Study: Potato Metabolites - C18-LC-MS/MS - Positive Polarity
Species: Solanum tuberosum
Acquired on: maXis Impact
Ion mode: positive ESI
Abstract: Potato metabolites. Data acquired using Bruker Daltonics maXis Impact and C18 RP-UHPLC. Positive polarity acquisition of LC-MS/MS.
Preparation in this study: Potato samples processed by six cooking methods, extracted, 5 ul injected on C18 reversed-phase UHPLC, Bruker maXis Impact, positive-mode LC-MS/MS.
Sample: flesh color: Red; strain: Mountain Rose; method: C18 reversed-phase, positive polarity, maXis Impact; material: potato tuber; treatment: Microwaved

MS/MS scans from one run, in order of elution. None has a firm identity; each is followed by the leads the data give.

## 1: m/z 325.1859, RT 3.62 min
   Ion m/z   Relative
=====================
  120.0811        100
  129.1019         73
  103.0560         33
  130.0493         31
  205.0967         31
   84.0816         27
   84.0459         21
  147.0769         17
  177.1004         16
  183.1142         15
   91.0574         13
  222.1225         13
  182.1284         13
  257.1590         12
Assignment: Fragments with one fitting formula: 120.0811 C8H10N+, 84.0816 C5H10N+, 84.0459 C4H6NO+. Formula: undetermined. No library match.

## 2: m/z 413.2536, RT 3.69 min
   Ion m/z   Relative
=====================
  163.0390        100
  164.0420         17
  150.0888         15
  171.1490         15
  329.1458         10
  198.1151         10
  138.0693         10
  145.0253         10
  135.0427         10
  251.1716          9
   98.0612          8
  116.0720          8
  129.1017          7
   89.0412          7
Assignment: Fragments with one fitting formula: 116.0720 C5H10NO2+, 98.0612 C5H8NO+. Formula: undetermined. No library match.

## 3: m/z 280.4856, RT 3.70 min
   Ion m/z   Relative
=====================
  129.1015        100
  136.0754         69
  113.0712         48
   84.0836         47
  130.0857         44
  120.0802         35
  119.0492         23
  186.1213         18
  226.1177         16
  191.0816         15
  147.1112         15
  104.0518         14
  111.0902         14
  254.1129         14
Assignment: Formula: undetermined. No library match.

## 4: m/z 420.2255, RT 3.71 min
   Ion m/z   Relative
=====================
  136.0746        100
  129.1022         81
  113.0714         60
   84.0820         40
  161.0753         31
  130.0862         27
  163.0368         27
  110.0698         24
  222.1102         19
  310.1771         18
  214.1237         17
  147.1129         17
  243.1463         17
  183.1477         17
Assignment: Fragments with one fitting formula: 113.0714 C5H9N2O+, 84.0820 C5H10N+. Formula: undetermined. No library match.

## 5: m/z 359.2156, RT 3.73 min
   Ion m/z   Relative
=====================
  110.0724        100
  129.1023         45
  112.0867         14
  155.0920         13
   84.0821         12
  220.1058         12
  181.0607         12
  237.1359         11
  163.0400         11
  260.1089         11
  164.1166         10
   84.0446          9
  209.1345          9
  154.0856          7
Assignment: Fragments with one fitting formula: 84.0821 C5H10N+, 84.0446 C4H6NO+. Formula: undetermined. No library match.

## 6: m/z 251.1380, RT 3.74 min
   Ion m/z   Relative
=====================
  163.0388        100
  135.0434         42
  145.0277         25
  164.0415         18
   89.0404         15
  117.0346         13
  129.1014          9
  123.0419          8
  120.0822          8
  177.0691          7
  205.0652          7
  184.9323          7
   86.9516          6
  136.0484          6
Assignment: Tentatively Caffeoyl putrescin, NCCCCNC(=O)C=Cc1ccc(O)c(O)c1 (C13H18N2O3, [M+H]+).
Candidates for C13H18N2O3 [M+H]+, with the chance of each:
- Caffeoyl putrescin, NCCCCNC(=O)C=Cc1ccc(O)c(O)c1: 51%
- other: 49%
Assigned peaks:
- 163.0388: C9H7O3+ (loss of C4H12N2)
- 135.0434: C8H7O2+
- 120.0822: C8H10N+
- 117.0346: C8H5O+

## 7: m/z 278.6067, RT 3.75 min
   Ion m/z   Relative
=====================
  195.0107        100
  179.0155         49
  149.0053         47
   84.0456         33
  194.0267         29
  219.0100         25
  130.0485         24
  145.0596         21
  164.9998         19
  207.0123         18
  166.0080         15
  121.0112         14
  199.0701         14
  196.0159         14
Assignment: Formula: undetermined. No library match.

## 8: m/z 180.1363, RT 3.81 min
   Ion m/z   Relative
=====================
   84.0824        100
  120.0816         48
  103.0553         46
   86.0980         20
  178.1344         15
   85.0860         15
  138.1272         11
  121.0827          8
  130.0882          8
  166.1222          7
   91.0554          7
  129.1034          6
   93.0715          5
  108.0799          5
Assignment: Ion formula probably C11H18NO+. The call may need more than this one scan.
Candidates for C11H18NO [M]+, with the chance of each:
- Candicine, C[N+](C)(C)CCc1ccc(O)cc1: 44%
- other: 56%
Assigned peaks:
- 166.1222: C10H16NO+ (loss of CH2)
- 138.1272: C9H16N+ (loss of C2H2O)
- 120.0816: C8H10N+ (loss of C3H8O)
- 108.0799: C7H10N+ (loss of C4H8O)
- 103.0553: C8H7+ (loss of C3H11NO)
- 93.0715: C7H9+ (loss of C4H9NO)
- 91.0554: C7H7+ (loss of C4H11NO)
- 86.0980: C5H12N+ (loss of C6H6O)
- 84.0824: C5H10N+ (loss of C6H8O)
